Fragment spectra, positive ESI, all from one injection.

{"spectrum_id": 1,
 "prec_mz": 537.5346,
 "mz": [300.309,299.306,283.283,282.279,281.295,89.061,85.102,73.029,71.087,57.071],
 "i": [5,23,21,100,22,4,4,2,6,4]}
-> Tentatively N-[2-(hexadecanoylamino)ethyl]hexadecanamide, CCCCCCCCCCCCCCCC(=O)NCCNC(=O)CCCCCCCCCCCCCCC or a related isomer (C34H68N2O2, [M+H]+). Class: Fatty Acyls. Confidence 0.67. Retention 937 s.
Chance of each structure for C34H68N2O2 [M+H]+: 67% N-[2-(hexadecanoylamino)ethyl]hexadecanamide, CCCCCCCCCCCCCCCC(=O)NCCNC(=O)CCCCCCCCCCCCCCC; 33% something else
Peaks: 71.087 = C5H11+; 85.102 = C6H13+; 281.295 = C18H37N2+; 282.279 = C18H36NO+; 299.306 = C18H39N2O+

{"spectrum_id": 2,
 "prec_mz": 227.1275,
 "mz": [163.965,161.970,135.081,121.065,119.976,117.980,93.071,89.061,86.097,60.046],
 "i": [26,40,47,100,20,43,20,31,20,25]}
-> Fragments with one fitting formula: 93.071 C7H9+, 89.061 C4H9O2+, 86.097 C5H12N+, 60.046 C2H6NO+. Formula: undetermined. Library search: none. Retention 936 s.

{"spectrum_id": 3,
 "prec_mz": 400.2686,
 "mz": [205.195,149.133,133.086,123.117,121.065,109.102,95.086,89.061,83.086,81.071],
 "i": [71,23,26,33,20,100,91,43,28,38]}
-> C21H38NO6+; most likely C21H34O6 as [M+NH4]+. No structure assigned. Confidence 0.88. Retention 937 s.
Peaks: 81.071 = C6H9+; 83.086 = C6H11+; 95.086 = C7H11+; 109.102 = C8H13+; 121.065 = C8H9O+; 123.117 = C9H15+; 149.133 = C11H17+; 205.195 = C15H25+ loss of C6H13NO6

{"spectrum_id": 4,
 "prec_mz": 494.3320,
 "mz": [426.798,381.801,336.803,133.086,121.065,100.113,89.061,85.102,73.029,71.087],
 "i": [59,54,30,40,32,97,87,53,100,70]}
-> Fragments with one fitting formula: 100.113 C6H14N+, 89.061 C4H9O2+, 85.102 C6H13+, 73.029 C3H5O2+, 71.087 C5H11+. Formula candidates: C24H48NO9+ 0.21. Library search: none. Retention 936 s.

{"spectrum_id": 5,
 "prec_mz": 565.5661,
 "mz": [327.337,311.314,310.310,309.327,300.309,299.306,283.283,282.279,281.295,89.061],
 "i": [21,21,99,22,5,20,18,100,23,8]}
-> Likely N-[2-(hexadecanoylamino)ethyl]octadecanamide, CCCCCCCCCCCCCCCCCC(=O)NCCNC(=O)CCCCCCCCCCCCCCC or a close isomer (C36H72N2O2, [M+H]+). Class: Fatty Acyls. Confidence 0.73. Retention 936 s.
Chance of each structure for C36H72N2O2 [M+H]+: 73% N-[2-(hexadecanoylamino)ethyl]octadecanamide, CCCCCCCCCCCCCCCCCC(=O)NCCNC(=O)CCCCCCCCCCCCCCC; 27% something else
Peaks: 281.295 = C18H37N2+; 282.279 = C18H36NO+; 299.306 = C18H39N2O+; 309.327 = C20H41N2+; 310.310 = C20H40NO+; 327.337 = C20H43N2O+

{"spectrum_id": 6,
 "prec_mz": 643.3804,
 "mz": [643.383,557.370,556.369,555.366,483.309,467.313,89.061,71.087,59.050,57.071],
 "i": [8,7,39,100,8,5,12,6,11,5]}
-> Fragments with one fitting formula: 89.061 C4H9O2+, 71.087 C5H11+, 59.050 C3H7O+, 57.071 C4H9+. Formula: undetermined. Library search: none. Retention 937 s.

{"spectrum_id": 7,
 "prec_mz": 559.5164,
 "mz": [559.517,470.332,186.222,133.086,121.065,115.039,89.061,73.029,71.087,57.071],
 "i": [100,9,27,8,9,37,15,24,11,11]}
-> C34H68N2NaO2+; most likely C34H68N2O2 as [M+Na]+. No structure assigned. Another ion of the same compound would help confirm this. Confidence 0.70. Retention 937 s.
Peaks: 57.071 = C4H9+; 71.087 = C5H11+; 73.029 = C3H5O2+; 121.065 = C8H9O+; 186.222 = C12H28N+; 559.517 = C34H68N2NaO2+ (precursor)

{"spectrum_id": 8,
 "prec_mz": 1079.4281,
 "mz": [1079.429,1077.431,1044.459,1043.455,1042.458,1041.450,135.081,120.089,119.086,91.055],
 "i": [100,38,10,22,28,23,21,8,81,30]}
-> Losses from the precursor: HCl to 1043.455. Fragments with one fitting formula: 119.086 C9H11+, 91.055 C7H7+. Formula: undetermined. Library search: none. Retention 936 s.

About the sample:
Species: Fusarium fujikuroi
Instrument: Q Exactive
Medium: high-nitrogen ICI medium (60 mM NH4NO3)
Material: culture extract
Treatment: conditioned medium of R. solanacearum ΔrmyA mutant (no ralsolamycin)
Project: Fusarium
